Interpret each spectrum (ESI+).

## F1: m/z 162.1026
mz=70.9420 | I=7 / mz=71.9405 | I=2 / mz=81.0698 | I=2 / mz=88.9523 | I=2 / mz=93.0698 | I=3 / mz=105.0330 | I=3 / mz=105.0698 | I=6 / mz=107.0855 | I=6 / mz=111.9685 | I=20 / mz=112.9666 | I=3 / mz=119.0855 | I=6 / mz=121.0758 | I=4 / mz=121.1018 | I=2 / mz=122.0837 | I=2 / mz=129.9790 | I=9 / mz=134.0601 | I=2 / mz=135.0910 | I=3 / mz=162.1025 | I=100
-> Ion formula probably C9H12N3+. The call may need more than this one scan. Retention 504 s.

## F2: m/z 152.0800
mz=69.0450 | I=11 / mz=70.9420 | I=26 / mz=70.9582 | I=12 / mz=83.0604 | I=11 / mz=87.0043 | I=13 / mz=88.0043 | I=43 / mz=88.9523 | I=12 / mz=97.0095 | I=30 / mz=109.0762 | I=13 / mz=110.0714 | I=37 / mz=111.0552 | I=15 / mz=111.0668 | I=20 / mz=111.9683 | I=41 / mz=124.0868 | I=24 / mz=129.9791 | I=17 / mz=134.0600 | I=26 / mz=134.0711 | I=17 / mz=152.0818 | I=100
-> Low-mass fragments fit 134.0711 C7H8N3+, 124.0868 C6H10N3+, 111.0668 C4H7N4+, 111.0552 C5H7N2O+, 110.0714 C5H8N3+, 83.0604 C4H7N2+, 69.0450 C3H5N2+. Possible markers: 110.0714 (histidine immonium). Retention 508 s.

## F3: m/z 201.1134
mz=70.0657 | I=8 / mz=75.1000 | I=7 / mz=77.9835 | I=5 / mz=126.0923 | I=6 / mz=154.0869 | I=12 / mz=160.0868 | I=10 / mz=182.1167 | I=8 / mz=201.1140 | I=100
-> Ion formula C11H13N4+; adduct and structure open. This scan alone may not settle the call. Retention 547 s.

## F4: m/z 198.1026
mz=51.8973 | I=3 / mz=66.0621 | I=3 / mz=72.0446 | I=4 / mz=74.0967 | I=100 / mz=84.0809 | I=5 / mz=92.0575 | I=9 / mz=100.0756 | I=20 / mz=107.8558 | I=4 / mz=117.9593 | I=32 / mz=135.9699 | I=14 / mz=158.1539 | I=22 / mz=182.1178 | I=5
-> Low-mass fragments fit 84.0809 C5H10N+, 74.0967 C4H12N+. Retention 548 s.

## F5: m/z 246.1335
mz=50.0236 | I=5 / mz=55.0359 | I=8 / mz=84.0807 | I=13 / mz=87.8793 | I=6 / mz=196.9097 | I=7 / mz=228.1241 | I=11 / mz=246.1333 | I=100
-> Ion formula probably C11H20NO5+. Retention 631 s.

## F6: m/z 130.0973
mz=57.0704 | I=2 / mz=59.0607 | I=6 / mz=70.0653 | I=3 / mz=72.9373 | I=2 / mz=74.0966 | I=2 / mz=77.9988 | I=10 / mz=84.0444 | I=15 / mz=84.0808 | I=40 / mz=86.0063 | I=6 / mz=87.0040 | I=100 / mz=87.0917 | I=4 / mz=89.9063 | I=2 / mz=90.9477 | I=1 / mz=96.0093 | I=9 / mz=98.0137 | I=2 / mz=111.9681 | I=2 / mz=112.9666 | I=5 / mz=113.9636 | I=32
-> Ion formula probably C5H12N3O+. This ion alone may not settle the call. Much of the strong signal is not assigned to this ion. Retention 711 s.

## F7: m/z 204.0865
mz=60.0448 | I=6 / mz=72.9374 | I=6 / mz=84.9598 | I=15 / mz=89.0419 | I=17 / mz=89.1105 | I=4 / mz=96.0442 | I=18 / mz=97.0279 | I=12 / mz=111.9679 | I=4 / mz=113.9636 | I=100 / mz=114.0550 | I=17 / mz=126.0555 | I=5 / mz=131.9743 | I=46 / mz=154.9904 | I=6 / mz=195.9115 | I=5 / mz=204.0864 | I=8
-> Ion formula probably C8H14NO5+. This ion alone may not settle the call. Much of the strong signal is not assigned to this ion. Retention 728 s.

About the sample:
Source given for the study: C57BL/6N
MS platform: Q Exactive
Material: control food
Latitude and longitude as deposited: 42.06 N, 87.67 W
Method: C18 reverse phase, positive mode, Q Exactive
Time: pre sleep deprivation
Extract: methanol-water (1:1)
Data set: ONR Primary - Stool
